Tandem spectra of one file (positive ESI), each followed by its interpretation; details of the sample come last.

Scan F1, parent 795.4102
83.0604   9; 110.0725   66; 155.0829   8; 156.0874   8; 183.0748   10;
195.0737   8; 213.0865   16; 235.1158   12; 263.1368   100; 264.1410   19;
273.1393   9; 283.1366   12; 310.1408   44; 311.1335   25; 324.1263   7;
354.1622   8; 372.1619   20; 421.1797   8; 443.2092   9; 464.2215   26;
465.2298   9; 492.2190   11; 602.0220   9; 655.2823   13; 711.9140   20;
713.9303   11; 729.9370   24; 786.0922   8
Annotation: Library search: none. No formula scored well. By mass alone: 83.0604 C4H7N2+. Eluted at 2.1 min.

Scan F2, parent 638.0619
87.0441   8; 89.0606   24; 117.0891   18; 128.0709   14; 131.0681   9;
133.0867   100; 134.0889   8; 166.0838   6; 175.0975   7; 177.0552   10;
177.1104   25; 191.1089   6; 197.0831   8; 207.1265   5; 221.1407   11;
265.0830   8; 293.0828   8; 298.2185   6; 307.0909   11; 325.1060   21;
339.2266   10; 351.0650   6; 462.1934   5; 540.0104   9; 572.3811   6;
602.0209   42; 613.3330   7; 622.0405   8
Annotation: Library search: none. No formula scored well. By mass alone: 128.0709 C6H10NO2+, 87.0441 C4H7O2+. Eluted at 3.9 min.

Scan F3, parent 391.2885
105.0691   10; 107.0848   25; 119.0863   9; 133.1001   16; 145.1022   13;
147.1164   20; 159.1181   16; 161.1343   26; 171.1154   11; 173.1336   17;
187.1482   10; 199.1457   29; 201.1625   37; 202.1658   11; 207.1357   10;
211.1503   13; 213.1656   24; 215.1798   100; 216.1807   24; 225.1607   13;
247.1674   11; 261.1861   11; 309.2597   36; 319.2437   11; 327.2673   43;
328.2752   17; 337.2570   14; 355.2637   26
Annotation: Composition C24H39O4+; not identified further. This scan alone may not settle the call. Eluted at 5.6 min.

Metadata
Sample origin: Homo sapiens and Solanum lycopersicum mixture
Acquired on: maXis
Material: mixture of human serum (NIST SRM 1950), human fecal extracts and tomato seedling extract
Extract: 70/30 methanol/water, SPE Oasis HLB
Serum percent: 40
Title: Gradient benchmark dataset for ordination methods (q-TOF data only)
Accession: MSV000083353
